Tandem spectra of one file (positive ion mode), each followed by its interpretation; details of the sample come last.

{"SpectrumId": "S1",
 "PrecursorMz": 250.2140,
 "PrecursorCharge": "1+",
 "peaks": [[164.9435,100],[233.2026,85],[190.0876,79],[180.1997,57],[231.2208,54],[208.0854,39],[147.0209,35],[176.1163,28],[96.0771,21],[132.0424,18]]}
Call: Tentative composition C14H29NNaO+. This ion alone may not settle the call. RT = 18.4 min

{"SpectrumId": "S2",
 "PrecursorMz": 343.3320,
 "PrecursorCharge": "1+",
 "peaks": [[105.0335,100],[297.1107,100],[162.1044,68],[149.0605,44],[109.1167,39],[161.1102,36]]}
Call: Tentative composition C20H43N2O2+. This scan alone may not settle the call. RT = 16.2 min

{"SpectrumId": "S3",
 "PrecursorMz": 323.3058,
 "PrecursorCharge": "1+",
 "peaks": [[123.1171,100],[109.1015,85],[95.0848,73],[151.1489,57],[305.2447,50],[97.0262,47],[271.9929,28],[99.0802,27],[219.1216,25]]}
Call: Likely formula C20H38N2O ([M+H]+, ion C20H39N2O+). RT = 19.1 min.
Possible structures for C20H38N2O [M+H]+ (probability): 17% CC1=C(CCN2CCN(C(C)C)C(CCO)C2)C(C)(C)CCC1; 83% not listed
Annotated peaks: 151.1489: C11H19+; 123.1171: C9H15+; 109.1015: C8H13+; 99.0802: C6H11O+; 95.0848: C7H11+

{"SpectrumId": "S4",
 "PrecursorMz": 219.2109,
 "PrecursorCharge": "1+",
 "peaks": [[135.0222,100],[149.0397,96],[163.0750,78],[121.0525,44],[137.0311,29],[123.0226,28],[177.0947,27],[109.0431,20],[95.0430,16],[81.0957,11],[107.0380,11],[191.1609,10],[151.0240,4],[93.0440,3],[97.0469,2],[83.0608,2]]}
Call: Ion formula C16H27+; adduct and structure open. This scan alone may not settle the call. Much of the strong signal is not assigned to this ion. RT = 19.4 min

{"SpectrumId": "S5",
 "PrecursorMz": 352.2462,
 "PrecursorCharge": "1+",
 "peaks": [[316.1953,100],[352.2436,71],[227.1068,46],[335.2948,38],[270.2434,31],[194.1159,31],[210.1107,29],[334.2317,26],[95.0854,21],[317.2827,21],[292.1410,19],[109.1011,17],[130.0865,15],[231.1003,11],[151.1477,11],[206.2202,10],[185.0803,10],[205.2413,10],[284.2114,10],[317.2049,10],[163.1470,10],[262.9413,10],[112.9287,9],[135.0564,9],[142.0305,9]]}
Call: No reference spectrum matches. No confident formula. Fragments with one fitting formula: 130.0865 C6H12NO2+, 109.1011 C8H13+, 95.0854 C7H11+. RT = 18.0 min

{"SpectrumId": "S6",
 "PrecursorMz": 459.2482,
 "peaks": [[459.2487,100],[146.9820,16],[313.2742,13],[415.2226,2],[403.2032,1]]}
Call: [M+Na]+ of C21H41O7P; a weak lead is C=COP(=O)(O)OCC(O)COC(=O)CCCCCCCCCCCCCCC or something close to it. Class: Glycerophospholipids. RT = 18.9 min.
Possible structures for C21H41O7P [M+Na]+ (probability): 25% C=COP(=O)(O)OCC(O)COC(=O)CCCCCCCCCCCCCCC; 10% CCCCCCCCCCCCCCCC(=O)OCC(O)COP1(=O)OCCO1 (in silico); 65% not listed
Annotated peaks: 459.2487: C21H41NaO7P+ precursor; 415.2226: C19H37NaO6P+ (loss of C2H4O); 313.2742: C19H37O3+; 146.9820: C2H5NaO4P+

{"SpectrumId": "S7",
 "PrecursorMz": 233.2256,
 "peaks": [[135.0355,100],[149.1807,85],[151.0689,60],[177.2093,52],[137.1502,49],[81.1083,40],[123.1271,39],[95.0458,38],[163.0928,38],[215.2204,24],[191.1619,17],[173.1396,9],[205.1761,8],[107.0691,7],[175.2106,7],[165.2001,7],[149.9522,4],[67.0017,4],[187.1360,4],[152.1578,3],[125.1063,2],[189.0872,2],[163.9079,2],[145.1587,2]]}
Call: Ion formula C17H29+; adduct and structure open. This scan alone may not settle the call. Much of the strong signal is not assigned to this ion. RT = 18.6 min

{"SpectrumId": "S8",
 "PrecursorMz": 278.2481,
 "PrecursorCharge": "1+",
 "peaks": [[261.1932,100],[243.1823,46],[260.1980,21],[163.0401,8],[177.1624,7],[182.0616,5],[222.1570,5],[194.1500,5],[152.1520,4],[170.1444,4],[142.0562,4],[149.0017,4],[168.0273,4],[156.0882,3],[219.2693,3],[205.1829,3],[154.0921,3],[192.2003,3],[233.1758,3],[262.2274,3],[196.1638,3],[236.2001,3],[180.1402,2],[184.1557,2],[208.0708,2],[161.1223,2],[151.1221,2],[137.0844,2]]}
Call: Ion formula C18H32NO+; adduct and structure open. This scan alone may not settle the call. Much of the strong signal is not assigned to this ion. RT = 17.7 min

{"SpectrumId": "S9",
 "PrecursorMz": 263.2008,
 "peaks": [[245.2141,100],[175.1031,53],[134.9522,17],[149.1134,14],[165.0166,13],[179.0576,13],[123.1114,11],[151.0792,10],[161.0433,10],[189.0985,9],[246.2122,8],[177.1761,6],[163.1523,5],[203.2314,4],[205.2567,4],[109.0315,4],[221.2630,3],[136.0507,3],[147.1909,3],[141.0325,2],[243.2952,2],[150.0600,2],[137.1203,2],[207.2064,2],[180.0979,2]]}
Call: Ion formula C17H27O2+; adduct and structure open. This scan alone may not settle the call. Much of the strong signal is not assigned to this ion. RT = 19.3 min

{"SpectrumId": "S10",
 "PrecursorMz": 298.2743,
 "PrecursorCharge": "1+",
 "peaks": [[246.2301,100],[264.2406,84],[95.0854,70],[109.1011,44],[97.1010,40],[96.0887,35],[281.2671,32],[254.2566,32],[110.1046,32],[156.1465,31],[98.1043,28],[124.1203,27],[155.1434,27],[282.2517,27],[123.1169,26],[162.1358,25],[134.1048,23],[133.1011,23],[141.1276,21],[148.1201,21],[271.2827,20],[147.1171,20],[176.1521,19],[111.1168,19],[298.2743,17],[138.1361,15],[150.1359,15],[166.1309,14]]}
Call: Tentative composition C18H36NO2+. Much of the strong signal is not assigned to this ion. RT = 16.7 min

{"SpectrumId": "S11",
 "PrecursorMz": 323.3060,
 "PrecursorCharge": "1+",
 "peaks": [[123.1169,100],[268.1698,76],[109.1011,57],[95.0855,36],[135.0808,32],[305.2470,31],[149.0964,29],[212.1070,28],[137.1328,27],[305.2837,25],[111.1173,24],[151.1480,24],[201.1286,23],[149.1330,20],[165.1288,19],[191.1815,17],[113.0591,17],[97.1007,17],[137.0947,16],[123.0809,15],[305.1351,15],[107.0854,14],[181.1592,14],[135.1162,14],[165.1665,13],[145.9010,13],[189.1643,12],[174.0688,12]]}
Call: Tentative composition C20H39N2O+. This ion alone may not settle the call. RT = 18.0 min.
Annotated peaks: 181.1592: C12H21O+; 151.1480: C11H19+; 149.1330: C11H17+; 149.0964: C10H13O+; 137.1328: C10H17+; 135.1162: C10H15+; 135.0808: C9H11O+; 123.1169: C9H15+; 123.0809: C8H11O+; 111.1173: C8H15+; 109.1011: C8H13+; 107.0854: C8H11+; 97.1007: C7H13+; 95.0855: C7H11+

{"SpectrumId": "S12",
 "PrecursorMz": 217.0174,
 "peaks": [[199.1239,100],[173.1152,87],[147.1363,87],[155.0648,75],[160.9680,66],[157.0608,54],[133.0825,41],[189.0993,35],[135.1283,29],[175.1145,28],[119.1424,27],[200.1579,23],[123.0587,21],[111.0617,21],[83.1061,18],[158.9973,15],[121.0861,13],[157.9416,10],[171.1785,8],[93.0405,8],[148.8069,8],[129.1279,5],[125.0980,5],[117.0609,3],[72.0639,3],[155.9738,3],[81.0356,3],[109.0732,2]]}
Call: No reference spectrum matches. No confident formula. RT = 18.8 min

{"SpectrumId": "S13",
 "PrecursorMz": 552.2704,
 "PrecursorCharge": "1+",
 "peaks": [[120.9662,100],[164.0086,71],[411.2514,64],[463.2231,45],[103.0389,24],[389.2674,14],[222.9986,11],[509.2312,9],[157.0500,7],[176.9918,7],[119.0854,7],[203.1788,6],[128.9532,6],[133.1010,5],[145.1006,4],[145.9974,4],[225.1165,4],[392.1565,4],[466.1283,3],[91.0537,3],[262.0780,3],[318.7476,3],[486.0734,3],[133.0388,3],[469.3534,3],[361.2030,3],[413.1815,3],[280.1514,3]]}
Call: Likely formula C26H44NO8P ([M+Na]+, ion C26H44NNaO8P+). Class: Glycerophospholipids. RT = 17.3 min.
Possible structures for C26H44NO8P [M+Na]+ (probability): 14% CCCCCC=CCC=CCC=CCC=CCCCC(=O)OC(COC=O)COP(=O)(O)OCCN (in silico); 6% CCCCCC=CCC=CCC=CCC=CCCCC(=O)OCC(COP(=O)(O)OCCN)OC=O (in silico); 80% not listed
Annotated peaks: 463.2231: C23H37NaO6P+ (loss of C3H7NO2); 389.2674: C22H38NaO4+; 222.9986: C4H9NaO7P+; 203.1788: C15H23+; 176.9918: C3H7NaO5P+; 164.0086: C2H8NNaO4P+; 157.0500: C7H9O4+; 145.1006: C11H13+; 133.1010: C10H13+; 119.0854: C9H11+; 103.0389: C4H7O3+

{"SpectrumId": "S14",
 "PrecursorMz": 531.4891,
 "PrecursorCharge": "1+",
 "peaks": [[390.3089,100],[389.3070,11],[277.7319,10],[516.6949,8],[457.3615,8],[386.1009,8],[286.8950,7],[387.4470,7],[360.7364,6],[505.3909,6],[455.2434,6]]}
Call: Tentative composition C34H63N2O2+. This scan alone may not settle the call. Much of the strong signal is not assigned to this ion. RT = 19.4 min

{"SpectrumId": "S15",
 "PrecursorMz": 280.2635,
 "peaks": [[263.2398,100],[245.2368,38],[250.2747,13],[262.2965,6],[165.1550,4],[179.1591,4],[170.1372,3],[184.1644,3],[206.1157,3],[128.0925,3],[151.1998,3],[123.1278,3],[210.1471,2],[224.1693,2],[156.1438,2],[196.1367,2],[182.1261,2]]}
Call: Tentative composition C18H34NO+. RT = 17.9 min

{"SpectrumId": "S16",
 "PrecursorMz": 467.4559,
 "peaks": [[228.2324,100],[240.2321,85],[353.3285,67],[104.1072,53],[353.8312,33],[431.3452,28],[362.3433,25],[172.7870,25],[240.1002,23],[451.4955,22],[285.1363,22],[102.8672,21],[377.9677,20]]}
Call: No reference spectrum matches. Formula candidates: C29H59N2O2+, score 0.08. Fragments with one fitting formula: 104.1072 C5H14NO+. RT = 18.4 min

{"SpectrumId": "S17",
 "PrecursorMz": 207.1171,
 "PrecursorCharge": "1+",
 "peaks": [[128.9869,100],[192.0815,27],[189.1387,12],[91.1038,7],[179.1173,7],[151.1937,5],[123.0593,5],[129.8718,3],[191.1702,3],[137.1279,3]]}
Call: Ion formula C16H15+; adduct and structure open. This scan alone may not settle the call. Much of the strong signal is not assigned to this ion. RT = 17.2 min

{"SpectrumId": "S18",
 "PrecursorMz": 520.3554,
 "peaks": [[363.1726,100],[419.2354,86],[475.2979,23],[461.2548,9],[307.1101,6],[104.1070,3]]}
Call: [M+NH4]+ of C30H47O4P; best candidate, uncertain: bis(2,4-ditert-butylphenyl) ethyl phosphate, CCOP(=O)(Oc1ccc(C(C)(C)C)cc1C(C)(C)C)Oc1ccc(C(C)(C)C)cc1C(C)(C)C. RT = 19.2 min.
Possible structures for C30H47O4P [M+NH4]+ (probability): 63% bis(2,4-ditert-butylphenyl) ethyl phosphate, CCOP(=O)(Oc1ccc(C(C)(C)C)cc1C(C)(C)C)Oc1ccc(C(C)(C)C)cc1C(C)(C)C; 37% not listed
Annotated peaks: 475.2979: C28H44O4P+ (loss of C2H7N); 419.2354: C24H36O4P+; 363.1726: C20H28O4P+; 307.1101: C16H20O4P+

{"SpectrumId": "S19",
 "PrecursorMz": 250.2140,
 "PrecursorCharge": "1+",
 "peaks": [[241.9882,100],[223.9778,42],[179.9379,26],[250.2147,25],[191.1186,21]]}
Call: Tentative composition C14H29NNaO+. This ion alone may not settle the call. Much of the strong signal is not assigned to this ion. RT = 18.1 min

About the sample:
Sample origin: Homo sapiens
Instrument: LTQ Orbitrap Velos
Preparation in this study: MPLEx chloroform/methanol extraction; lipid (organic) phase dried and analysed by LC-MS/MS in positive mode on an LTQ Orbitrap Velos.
Sample metadata: treatment: mock infection; time: 12 hours; material: Calu-3 2B4 cells; method: lipidomics, positive mode
Study: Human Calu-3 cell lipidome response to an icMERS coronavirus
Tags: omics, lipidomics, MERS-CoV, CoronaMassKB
